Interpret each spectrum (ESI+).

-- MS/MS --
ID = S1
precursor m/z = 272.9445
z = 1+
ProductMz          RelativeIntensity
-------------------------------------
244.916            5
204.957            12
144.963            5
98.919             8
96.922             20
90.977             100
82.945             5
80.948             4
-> Likely inorganic or metal-containing ion. Confidence 0.80. Retention 0.6 min.

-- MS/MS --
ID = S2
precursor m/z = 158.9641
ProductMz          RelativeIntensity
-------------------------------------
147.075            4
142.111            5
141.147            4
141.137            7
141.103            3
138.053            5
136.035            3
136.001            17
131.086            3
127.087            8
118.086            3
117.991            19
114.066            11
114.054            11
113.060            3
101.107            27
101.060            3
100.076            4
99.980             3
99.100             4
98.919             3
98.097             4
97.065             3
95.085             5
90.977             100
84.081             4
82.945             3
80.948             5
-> Likely inorganic or metal-containing ion. This scan alone may not settle the call. Confidence 0.78. Retention 0.6 min.

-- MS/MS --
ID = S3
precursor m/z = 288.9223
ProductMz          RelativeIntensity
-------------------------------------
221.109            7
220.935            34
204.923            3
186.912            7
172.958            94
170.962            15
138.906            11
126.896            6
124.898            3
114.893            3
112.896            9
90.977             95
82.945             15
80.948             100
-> Likely inorganic or metal-containing ion. Confidence 0.80. Retention 0.6 min.

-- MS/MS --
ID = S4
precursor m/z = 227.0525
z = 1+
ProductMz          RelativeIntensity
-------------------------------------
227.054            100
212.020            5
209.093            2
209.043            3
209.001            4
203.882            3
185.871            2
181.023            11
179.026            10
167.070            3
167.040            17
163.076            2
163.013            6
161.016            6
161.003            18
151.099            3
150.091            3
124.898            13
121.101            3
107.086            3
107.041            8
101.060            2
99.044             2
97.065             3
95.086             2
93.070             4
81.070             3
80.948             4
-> Best ion formula, uncertain: C8H12NaO6+. Another ion of the same compound would help confirm this. Retention 0.7 min.

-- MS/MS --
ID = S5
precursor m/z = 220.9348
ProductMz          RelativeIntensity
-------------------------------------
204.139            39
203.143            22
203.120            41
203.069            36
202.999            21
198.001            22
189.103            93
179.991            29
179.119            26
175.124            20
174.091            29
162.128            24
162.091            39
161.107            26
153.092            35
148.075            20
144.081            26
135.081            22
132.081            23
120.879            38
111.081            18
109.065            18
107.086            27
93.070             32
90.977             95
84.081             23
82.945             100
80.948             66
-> No confident formula. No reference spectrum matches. Retention 0.6 min.

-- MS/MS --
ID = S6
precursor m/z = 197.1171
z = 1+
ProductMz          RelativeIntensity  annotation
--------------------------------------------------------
197.117            84                 C11H17O3+ precursor
179.142            13
179.107            100                C11H15O2+ (H2O lost)
179.071            14
161.096            32                 C11H13O+ (2 H2O lost)
151.112            33                 C10H15O+ (CH2O2 lost)
151.076            20                 C9H11O2+ (C2H6O lost)
137.096            27                 C9H13O+ (C2H4O2 lost)
137.060            35                 C8H9O2+ (C3H8O lost)
135.117            39                 C10H15+ (CH2O3 lost)
133.101            49
131.974            16
123.117            12                 C9H15+ (C2H2O3 lost)
123.080            19
121.101            12
119.086            21                 C9H11+ (C2H6O3 lost)
113.964            22
109.101            27                 C8H13+ (C3H4O3 lost)
109.065            25                 C7H9O+ (C4H8O2 lost)
107.086            34                 C8H11+ (C3H6O3 lost)
105.070            22                 C8H9+ (C3H8O3 lost)
99.044             14                 C5H7O2+ (C6H10O lost)
95.086             27                 C7H11+ (C4H6O3 lost)
95.049             18                 C6H7O+ (C5H10O2 lost)
93.070             28                 C7H9+ (C4H8O3 lost)
91.054             11                 C7H7+ (C4H10O3 lost)
81.070             28                 C6H9+ (C5H8O3 lost)
79.055             11                 C6H7+ (C5H10O3 lost)
-> [M+H]+ of C11H16O3; probably Loliolide, CC1(C)CC(O)CC2(C)OC(=O)C=C12 or a near isomer. Likely class: Benzofurans. Confidence 0.77. Retention 0.5 min.
Candidates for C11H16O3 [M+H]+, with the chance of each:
- Loliolide, CC1(C)CC(O)CC2(C)OC(=O)C=C12 (0.40)
- something else (0.60)

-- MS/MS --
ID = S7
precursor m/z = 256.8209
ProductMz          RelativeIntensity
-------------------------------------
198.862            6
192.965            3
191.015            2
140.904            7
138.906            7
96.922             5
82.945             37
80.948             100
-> Likely inorganic or metal-containing ion. Confidence 0.80. Retention 0.8 min.

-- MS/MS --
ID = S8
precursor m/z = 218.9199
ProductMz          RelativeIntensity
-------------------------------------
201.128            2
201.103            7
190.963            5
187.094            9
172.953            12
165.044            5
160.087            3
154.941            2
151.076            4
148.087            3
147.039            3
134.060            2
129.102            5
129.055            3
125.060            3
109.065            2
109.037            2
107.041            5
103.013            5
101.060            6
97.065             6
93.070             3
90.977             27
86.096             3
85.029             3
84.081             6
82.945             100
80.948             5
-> Likely inorganic or metal-containing ion. This scan alone may not settle the call. Confidence 0.78. Retention 0.7 min.

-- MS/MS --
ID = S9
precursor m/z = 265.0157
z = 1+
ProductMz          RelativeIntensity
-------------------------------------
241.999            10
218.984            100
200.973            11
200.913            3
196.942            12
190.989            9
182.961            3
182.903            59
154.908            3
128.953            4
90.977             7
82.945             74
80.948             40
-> Likely inorganic or metal-containing ion. Confidence 0.80. Retention 0.6 min.

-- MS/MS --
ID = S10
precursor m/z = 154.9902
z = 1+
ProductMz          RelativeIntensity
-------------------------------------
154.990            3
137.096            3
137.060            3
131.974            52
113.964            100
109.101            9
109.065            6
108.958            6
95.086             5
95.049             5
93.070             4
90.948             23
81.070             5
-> Probably not a sample metabolite as such: iron adduct ion, FeC4H7N2O+. Confidence 0.92. Retention 0.5 min.

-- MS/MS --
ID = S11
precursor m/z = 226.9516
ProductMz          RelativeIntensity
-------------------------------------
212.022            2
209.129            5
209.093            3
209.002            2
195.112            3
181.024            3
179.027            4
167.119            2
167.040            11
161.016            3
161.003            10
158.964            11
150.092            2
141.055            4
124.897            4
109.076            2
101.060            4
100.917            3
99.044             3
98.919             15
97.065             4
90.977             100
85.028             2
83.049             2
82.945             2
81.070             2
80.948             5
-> Likely inorganic or metal-containing ion. This scan alone may not settle the call. Confidence 0.78. Retention 0.6 min.

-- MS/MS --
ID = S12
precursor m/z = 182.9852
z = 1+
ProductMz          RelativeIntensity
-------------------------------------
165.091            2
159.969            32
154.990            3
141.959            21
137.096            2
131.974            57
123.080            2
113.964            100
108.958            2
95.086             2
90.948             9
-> Probably not a sample metabolite as such: iron adduct ion, FeC5H7N2O2+. This scan alone may not settle the call. Confidence 0.92. Retention 0.5 min.

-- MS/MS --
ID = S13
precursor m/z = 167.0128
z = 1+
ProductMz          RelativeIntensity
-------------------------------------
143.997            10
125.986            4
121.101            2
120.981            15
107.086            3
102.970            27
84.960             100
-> Likely inorganic or metal-containing ion. Confidence 0.80. Retention 0.5 min.

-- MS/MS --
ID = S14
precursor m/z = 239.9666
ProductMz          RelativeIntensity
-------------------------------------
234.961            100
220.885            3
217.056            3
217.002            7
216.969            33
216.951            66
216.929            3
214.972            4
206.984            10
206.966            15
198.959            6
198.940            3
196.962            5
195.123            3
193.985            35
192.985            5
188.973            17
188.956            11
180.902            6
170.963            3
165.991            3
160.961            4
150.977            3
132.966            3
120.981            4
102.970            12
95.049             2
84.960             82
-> Likely inorganic or metal-containing ion. Confidence 0.80. Retention 0.6 min.

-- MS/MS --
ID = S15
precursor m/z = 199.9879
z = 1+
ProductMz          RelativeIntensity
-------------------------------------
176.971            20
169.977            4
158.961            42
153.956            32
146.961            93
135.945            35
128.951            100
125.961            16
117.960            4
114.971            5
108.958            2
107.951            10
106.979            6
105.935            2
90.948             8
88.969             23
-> Likely inorganic or metal-containing ion. Confidence 0.80. Retention 0.5 min.

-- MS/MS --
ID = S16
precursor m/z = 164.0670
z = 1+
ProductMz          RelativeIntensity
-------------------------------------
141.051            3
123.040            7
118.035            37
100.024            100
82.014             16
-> Probably not a sample metabolite as such: magnesium adduct ion, MgC6H10N3O+. Confidence 0.56. Retention 0.6 min.

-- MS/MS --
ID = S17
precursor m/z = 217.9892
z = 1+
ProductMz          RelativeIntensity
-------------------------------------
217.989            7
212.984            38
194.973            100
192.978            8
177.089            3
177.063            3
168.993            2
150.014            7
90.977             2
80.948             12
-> Likely inorganic or metal-containing ion. Confidence 0.80. Retention 0.6 min.

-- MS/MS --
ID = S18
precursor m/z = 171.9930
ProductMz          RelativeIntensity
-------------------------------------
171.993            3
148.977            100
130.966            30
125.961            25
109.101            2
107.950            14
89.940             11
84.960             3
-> Likely inorganic or metal-containing ion. Confidence 0.80. Retention 0.5 min.

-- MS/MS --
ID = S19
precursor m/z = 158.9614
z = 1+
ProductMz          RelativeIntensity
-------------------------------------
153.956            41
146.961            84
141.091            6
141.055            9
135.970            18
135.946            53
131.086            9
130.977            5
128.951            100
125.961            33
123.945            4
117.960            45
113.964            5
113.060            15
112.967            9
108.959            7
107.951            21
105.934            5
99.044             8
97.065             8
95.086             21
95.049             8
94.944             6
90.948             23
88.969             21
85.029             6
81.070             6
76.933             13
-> Likely inorganic or metal-containing ion. Confidence 0.80. Retention 0.5 min.

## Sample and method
Source given for the study: environmental samples
Mass spectrometer: Q Exactive
Material: aerosol filter extract
Project: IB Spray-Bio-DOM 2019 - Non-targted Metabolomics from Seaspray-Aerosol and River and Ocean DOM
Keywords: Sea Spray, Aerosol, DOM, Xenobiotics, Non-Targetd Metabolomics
